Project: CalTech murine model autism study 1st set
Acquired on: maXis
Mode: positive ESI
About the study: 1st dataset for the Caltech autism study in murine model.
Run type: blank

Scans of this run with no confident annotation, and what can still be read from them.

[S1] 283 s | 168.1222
79.0227	16
84.9607	37
89.0525	5
89.0592	7	C4H9O2+
109.0609	8
111.0472	9
120.9849	11
121.0843	18	C5H13O3+
126.0574	10
127.0340	10
151.0970	100	C6H15O4+
156.9755	6
162.0113	5
ID: [M+NH4]+ of C6H14O4; best candidate, uncertain: Triethylene glycol, OCCOCCOCCO. This spectrum alone may not be enough to confirm it.
Chance of each structure for C6H14O4 [M+NH4]+: Triethylene glycol, OCCOCCOCCO: 0.53; other: 0.47

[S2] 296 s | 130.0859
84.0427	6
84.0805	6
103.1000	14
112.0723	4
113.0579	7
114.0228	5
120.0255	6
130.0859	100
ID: Ion formula C6H12NO2+; adduct and structure open. A better scan would help confirm this.

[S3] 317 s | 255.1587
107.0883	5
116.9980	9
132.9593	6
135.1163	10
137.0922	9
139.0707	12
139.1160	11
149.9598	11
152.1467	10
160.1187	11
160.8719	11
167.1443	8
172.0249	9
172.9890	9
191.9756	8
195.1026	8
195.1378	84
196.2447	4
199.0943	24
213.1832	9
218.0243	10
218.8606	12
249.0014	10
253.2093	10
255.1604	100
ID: Losses from the precursor: C2H4O2 to 195.1378.

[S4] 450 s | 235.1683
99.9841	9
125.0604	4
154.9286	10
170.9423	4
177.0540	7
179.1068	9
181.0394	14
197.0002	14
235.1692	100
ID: Tentative composition C15H23O2+.

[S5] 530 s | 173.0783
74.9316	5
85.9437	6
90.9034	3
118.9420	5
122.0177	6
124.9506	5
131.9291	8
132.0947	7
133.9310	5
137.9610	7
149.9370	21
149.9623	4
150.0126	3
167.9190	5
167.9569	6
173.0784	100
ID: Tentative composition C6H14NaO4+. This spectrum alone may not be enough to confirm it.

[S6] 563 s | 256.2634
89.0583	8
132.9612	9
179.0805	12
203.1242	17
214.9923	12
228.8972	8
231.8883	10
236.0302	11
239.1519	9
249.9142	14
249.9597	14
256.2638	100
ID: Tentative composition C16H34NO+.

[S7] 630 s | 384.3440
80.9475	8
83.0851	13	C6H11+
87.0452	10
97.0974	11
114.0902	8	C6H12NO+
121.0988	18
121.9724	11
130.0504	6	C5H8NO3+
130.9991	7
147.0413	9
153.1283	14
156.1384	23	C9H18NO+
170.1542	7	C10H20NO+
205.1788	10	C11H25O3+
224.9078	11
259.1266	8
268.2764	11
282.2805	10
303.2998	11
323.2805	7
338.1636	6
338.2639	14
338.3385	100	C22H44NO+
339.3471	9
340.3594	7
341.1915	10
345.8007	4
352.2327	9
361.8220	8
381.3326	5
382.3458	7
382.4346	7
ID: Ion formula C23H46NO3+; adduct and structure open. A better scan would help confirm this.

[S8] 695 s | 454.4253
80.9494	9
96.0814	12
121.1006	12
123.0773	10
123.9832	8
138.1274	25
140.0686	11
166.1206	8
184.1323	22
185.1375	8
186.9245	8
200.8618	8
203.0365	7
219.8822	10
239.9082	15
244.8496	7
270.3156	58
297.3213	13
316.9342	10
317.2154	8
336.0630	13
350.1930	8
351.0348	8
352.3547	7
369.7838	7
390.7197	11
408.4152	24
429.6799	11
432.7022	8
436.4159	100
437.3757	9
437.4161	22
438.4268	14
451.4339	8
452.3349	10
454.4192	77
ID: Losses from the precursor: H2O to 436.4159. Formula candidates: C28H56NO3+, score 0.91. If right, neutral C28H55NO3, [M+H]+. Under C28H56NO3+: fragments: 436.4159 C28H54NO2+, 352.3547 C23H46NO+, 270.3156 C18H40N+, 184.1323 C10H18NO2+, 138.1274 C9H16N+, 121.1006 C9H13+, 96.0814 C6H10N+.

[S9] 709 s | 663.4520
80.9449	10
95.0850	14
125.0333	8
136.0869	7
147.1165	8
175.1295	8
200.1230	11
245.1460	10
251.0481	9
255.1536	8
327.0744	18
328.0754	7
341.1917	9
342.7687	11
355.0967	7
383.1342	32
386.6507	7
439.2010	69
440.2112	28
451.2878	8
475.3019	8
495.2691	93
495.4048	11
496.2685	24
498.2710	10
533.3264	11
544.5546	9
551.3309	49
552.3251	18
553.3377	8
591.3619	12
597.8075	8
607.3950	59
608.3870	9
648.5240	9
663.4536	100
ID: Ion formula C42H64O4P+; adduct and structure open.

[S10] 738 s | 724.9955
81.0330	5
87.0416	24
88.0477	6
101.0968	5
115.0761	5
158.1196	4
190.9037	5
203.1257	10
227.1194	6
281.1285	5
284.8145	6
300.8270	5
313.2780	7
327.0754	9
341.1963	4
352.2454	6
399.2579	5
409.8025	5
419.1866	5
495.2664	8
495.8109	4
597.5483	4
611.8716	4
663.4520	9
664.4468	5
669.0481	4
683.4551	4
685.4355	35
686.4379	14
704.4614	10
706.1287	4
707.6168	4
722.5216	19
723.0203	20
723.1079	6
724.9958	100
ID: Unassigned.

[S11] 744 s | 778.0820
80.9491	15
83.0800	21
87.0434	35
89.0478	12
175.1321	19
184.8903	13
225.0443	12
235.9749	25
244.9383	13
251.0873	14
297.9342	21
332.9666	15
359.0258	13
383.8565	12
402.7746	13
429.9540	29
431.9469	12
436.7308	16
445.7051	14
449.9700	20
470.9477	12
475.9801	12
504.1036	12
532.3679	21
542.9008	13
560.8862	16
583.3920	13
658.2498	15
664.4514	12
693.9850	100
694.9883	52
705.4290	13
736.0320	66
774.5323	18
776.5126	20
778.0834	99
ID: Losses from the precursor: C3H6 to 736.0320.

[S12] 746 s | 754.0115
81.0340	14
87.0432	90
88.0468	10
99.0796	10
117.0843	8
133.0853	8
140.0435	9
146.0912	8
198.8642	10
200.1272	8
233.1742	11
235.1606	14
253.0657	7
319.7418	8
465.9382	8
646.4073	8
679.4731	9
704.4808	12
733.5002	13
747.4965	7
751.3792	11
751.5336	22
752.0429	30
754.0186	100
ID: Not annotated.

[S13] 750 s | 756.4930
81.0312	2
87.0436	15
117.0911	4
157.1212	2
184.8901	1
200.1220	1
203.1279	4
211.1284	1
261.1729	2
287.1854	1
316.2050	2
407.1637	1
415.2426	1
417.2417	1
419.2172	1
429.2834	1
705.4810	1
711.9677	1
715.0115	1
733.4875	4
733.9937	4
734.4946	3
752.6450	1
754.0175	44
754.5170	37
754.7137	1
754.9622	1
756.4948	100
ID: Not annotated.

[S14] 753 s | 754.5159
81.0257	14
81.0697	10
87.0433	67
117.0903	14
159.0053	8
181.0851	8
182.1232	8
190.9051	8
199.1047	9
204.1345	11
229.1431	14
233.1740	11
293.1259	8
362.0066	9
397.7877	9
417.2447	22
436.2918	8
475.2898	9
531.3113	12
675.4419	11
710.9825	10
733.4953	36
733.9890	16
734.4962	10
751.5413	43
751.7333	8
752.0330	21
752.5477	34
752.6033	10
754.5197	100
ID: Tentative composition C45H73NO6P+. This ion alone may not settle the call.

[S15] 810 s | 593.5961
117.0852	2
125.1579	3
239.1772	2
309.3284	18
310.0446	2
310.3107	100	C20H40NO+
310.3647	2
311.3152	23
326.3462	2
327.3374	25	C20H43N2O+
328.3415	5
329.3531	2
488.3148	2
549.1430	2
575.5745	3
589.7122	2
590.3958	2
593.5978	53
ID: [M+H]+ of C38H76N2O2; probably CCCCCCCCCCCCCCCCCC(=O)NCCNC(=O)CCCCCCCCCCCCCCCCC or a near isomer.
Chance of each structure for C38H76N2O2 [M+H]+: CCCCCCCCCCCCCCCCCC(=O)NCCNC(=O)CCCCCCCCCCCCCCCCC: 0.73; other: 0.27

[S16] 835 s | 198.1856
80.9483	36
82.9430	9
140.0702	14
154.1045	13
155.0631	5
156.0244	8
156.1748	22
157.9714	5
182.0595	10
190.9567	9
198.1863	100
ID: Losses from the precursor: C2H2O to 156.1748.
